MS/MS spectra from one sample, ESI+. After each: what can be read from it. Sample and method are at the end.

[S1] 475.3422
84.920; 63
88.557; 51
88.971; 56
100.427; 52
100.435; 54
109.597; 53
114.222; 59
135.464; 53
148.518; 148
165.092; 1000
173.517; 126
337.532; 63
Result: Best ion formula, uncertain: C29H47O5+. Observed at 11.3 min.

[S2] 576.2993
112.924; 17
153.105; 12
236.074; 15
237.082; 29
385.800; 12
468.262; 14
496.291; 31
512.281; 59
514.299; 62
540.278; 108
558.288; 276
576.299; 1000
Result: Mass differences fit H2O to 558.288, CH2O2 + H2O to 512.281. Observed at 11.3 min.

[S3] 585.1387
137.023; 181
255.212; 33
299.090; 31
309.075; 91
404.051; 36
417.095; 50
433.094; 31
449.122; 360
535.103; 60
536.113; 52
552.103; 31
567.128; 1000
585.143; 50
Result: Best ion formula, uncertain: C32H25O11+. Confidence 0.68. Observed at 11.4 min.
Peak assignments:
- 137.023: C7H5O3+
- 309.075: C18H13O5+
- 417.095: C24H17O7+
- 449.122: C25H21O8+
- 567.128: C32H23O10+ (H2O lost)
- 585.143: precursor

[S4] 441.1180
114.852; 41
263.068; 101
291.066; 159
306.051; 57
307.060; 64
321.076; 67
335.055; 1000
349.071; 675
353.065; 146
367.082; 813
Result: Likely formula C23H20O9 ([M+H]+, ion C23H21O9+). Observed at 11.4 min.

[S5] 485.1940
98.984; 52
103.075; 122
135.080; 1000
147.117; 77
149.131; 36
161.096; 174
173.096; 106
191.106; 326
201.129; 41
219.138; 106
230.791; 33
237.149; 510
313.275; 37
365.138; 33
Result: Low-mass fragments fit 147.117 C11H15+, 135.080 C9H11O+, 103.075 C5H11O2+. Observed at 11.4 min.

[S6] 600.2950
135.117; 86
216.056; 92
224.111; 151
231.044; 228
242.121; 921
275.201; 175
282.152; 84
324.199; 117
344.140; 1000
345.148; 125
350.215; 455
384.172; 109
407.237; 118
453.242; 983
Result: Low-mass fragments fit 135.117 C10H15+. Observed at 11.4 min.

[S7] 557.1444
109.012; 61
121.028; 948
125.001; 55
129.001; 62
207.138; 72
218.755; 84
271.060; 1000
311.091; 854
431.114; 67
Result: Likely formula C31H24O10 ([M+H]+, ion C31H25O10+). Confidence 0.75. Observed at 11.4 min.
Peak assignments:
- 109.012: C2H5O5+
- 121.028: C7H5O2+
- 271.060: C15H11O5+
- 311.091: C18H15O5+

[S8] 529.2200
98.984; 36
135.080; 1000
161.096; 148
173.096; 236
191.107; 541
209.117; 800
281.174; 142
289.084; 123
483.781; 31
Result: Ranked ion formulas (unconfirmed): C25H38O10P+ (score 0.68, explains 92%); C30H34NaO7+ (score 0.16, explains 92%). The first would be C25H37O10P as [M+H]+. Assuming C25H38O10P+: assigned ions: 289.084 C12H18O6P+, 281.174 C16H25O4+, 209.117 C12H17O3+, 191.107 C12H15O2+, 173.096 C12H13O+, 161.096 C11H13O+, 135.080 C9H11O+. Observed at 11.5 min.

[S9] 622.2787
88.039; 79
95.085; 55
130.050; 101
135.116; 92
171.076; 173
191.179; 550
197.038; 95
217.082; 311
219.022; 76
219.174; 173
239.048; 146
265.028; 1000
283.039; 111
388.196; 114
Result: Low-mass fragments fit 171.076 C7H11N2O3+, 135.116 C10H15+, 130.050 C5H8NO3+, 95.085 C7H11+, 88.039 C3H6NO2+. Observed at 11.5 min.

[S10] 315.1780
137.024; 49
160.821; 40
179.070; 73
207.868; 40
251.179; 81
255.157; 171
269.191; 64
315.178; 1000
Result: Likely formula C14H28O6 ([M+Na]+, ion C14H28NaO6+). Observed at 11.5 min.

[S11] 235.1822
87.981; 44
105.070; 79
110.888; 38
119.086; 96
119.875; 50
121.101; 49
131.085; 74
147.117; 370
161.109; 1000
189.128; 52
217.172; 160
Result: Best ion formula, uncertain: C12H28O2P+. The call may need more than this one scan. Confidence 0.67. Observed at 11.5 min.

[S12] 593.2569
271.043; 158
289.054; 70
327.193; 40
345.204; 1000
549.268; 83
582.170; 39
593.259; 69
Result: Likely formula C28H42O12 ([M+Na]+, ion C28H42NaO12+). Observed at 11.5 min.

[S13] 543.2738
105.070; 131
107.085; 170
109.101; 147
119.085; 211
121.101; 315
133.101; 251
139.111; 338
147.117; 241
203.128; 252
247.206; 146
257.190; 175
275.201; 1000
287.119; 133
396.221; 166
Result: Low-mass fragments fit 147.117 C11H15+, 139.111 C9H15O+, 133.101 C10H13+, 121.101 C9H13+, 119.085 C9H11+, 109.101 C8H13+, 107.085 C8H11+, 105.070 C8H9+. Observed at 11.5 min.

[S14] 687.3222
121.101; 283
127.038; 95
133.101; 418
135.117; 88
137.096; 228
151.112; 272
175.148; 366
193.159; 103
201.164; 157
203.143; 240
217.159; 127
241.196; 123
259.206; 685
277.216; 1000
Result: Low-mass fragments fit 151.112 C10H15O+, 137.096 C9H13O+, 133.101 C10H13+, 127.038 C6H7O3+, 121.101 C9H13+. Observed at 11.5 min.

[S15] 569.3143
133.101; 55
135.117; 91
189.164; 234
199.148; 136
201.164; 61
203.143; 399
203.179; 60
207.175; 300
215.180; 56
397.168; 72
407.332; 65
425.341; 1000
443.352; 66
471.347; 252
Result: Likely formula C30H48O8S ([M+H]+, ion C30H49O8S+). Confidence 0.88. Observed at 11.6 min.
Peak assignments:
- 133.101: C10H13+
- 135.117: C10H15+
- 189.164: C14H21+
- 199.148: C15H19+
- 201.164: C15H21+
- 203.143: C14H19O+
- 203.179: C15H23+
- 207.175: C14H23O+
- 215.180: C16H23+
- 425.341: C29H45O2+
- 471.347: C30H47O4+ (H2O4S lost)

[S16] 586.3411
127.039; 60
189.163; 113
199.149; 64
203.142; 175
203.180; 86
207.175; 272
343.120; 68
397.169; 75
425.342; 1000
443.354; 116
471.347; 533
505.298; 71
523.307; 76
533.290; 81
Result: Likely formula C30H48O8S ([M+NH4]+, ion C30H52NO8S+). Observed at 11.6 min.

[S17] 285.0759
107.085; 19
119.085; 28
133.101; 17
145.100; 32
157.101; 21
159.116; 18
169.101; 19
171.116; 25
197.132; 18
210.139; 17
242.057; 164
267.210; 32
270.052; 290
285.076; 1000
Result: [M+H]+ of C16H12O5; a weak lead is Acacetin, COc1ccc(-c2cc(=O)c3c(O)cc(O)cc3o2)cc1 or something close to it. Confidence 0.50. Observed at 11.6 min.
Peak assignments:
- 169.101: C13H13+
- 242.057: C14H10O4+•
- 270.052: C15H10O5+•
- 285.076: precursor
Structure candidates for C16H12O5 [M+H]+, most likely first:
- Acacetin, COc1ccc(-c2cc(=O)c3c(O)cc(O)cc3o2)cc1: 10%
- Genkwanin, COc1cc(O)c2c(=O)cc(-c3ccc(O)cc3)oc2c1: 8%
- other: 82%

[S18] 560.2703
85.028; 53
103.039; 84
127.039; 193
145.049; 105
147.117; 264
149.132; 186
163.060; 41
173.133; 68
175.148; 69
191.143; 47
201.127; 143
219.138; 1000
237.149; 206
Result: Likely formula C26H38O12 ([M+NH4]+, ion C26H42NO12+). Confidence 0.87. Observed at 11.6 min.
Peak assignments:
- 85.028: C4H5O2+
- 103.039: C4H7O3+
- 127.039: C6H7O3+
- 145.049: C6H9O4+
- 147.117: C11H15+
- 149.132: C11H17+
- 163.060: C6H11O5+
- 173.133: C13H17+
- 175.148: C13H19+
- 191.143: C13H19O+
- 201.127: C14H17O+
- 219.138: C14H19O2+
- 237.149: C14H21O3+

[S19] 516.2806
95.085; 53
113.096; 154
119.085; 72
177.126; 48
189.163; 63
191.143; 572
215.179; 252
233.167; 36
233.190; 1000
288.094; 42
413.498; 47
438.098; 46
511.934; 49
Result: Best ion formula, uncertain: C25H42NO10+. Confidence 0.57. Observed at 11.7 min.
Peak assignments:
- 95.085: C7H11+
- 113.096: C7H13O+
- 119.085: C9H11+
- 177.126: C12H17O+
- 189.163: C14H21+
- 191.143: C13H19O+
- 215.179: C16H23+
- 233.190: C16H25O+

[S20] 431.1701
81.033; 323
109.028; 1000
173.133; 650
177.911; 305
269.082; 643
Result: Best ion formula, uncertain: C23H27O8+. Confidence 0.59. Observed at 11.7 min.
Peak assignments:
- 81.033: C5H5O+
- 109.028: C6H5O2+
- 173.133: C13H17+

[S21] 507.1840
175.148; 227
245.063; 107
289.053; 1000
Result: Best ion formula, uncertain: C23H32NaO11+. Confidence 0.75. Observed at 11.7 min.
Peak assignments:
- 175.148: C13H19+
- 245.063: C8H14NaO7+
- 289.053: C9H14NaO9+

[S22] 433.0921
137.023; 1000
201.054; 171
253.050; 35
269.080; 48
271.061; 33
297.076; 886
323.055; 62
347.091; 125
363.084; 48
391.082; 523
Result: Likely formula C24H16O8 ([M+H]+, ion C24H17O8+). Confidence 0.86. Observed at 11.7 min.
Peak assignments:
- 137.023: C7H5O3+
- 201.054: C12H9O3+
- 269.080: C16H13O4+
- 297.076: C17H13O5+
- 347.091: C21H15O5+ (C3H2O3 lost)

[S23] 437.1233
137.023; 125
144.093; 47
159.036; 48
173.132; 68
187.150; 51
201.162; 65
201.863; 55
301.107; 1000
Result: Low-mass fragments fit 173.132 C13H17+, 137.023 C7H5O3+. Observed at 11.7 min.

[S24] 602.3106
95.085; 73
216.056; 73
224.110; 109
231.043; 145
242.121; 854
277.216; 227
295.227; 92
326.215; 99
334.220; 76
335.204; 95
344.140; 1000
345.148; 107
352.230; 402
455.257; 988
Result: Best ion formula, uncertain: C28H48N3O9S+. The call may need more than this one scan. Confidence 0.63. Observed at 11.8 min.
Peak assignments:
- 95.085: C7H11+
- 224.110: C12H18NOS+
- 242.121: C12H20NO2S+
- 277.216: C18H29O2+
- 295.227: C18H31O3+
- 326.215: C18H32NO2S+
- 334.220: C20H32NOS+
- 344.140: C15H24N2O5S+•
- 345.148: C15H25N2O5S+
- 352.230: C20H34NO2S+
- 455.257: C23H39N2O5S+

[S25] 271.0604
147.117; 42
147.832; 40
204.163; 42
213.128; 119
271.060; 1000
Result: Best ion formula, uncertain: C15H11O5+. Possibly formed in the source. Observed at 11.8 min.

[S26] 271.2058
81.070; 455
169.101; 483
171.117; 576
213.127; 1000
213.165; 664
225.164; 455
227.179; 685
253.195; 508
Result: Tentatively Dehydroepiandrosterone, CC12CCC3C(CC=C4CC(O)CCC43C)C1CCC2=O (C19H28O2, [M+H-H2O]+). Likely class: Prenol lipids. Confidence 0.56. Observed at 11.8 min.
Peak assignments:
- 81.070: C6H9+
- 169.101: C13H13+
- 171.117: C13H15+
- 213.127: C15H17O+ (C4H10 lost)
- 225.164: C17H21+ (C2H6O lost)
- 227.179: C17H23+ (C2H4O lost)
- 253.195: C19H25+ (H2O lost)
Structure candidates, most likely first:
- Dehydroepiandrosterone, CC12CCC3C(CC=C4CC(O)CCC43C)C1CCC2=O as [M+H-H2O]+: 56%
- CC12CCCCC1=CCC1C2=CCC2(C)C(=O)CCC12 as [M+H]+: 16%
- CC(=O)C1(C)CCCC2(C)c3cc(C)ccc3CCC12 as [M+H]+: 5%
- other: 23%

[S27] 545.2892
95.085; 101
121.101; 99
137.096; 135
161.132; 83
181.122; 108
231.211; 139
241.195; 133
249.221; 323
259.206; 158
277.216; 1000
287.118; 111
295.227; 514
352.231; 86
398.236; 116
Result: Best ion formula, uncertain: C26H45N2O8S+. Confidence 0.56. Observed at 12.0 min.
Peak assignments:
- 95.085: C7H11+
- 121.101: C9H13+
- 137.096: C9H13O+
- 161.132: C12H17+
- 181.122: C11H17O2+
- 231.211: C17H27+
- 241.195: C18H25+
- 249.221: C17H29O+
- 259.206: C18H27O+
- 277.216: C18H29O2+
- 287.118: C13H21NO4S+•
- 295.227: C18H31O3+

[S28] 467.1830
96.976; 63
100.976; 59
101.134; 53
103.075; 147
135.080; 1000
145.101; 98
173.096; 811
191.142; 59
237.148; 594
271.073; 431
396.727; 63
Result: Low-mass fragments fit 145.101 C11H13+, 135.080 C9H11O+, 103.075 C5H11O2+. Observed at 12.0 min.

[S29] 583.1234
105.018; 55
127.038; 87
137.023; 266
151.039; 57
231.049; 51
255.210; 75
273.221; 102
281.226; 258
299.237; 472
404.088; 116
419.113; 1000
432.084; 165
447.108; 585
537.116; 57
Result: Best ion formula, uncertain: C32H23O11+. Observed at 12.0 min.

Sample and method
Organism or sample type: Sorghum bicolor
Mass spectrometer: Orbitrap Fusion
Study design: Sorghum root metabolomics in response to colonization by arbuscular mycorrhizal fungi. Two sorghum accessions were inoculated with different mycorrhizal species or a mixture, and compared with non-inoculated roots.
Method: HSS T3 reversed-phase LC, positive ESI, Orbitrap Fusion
Strain: accession PI29
Material: root
Title: Sorghum Root Metabolomics
Repository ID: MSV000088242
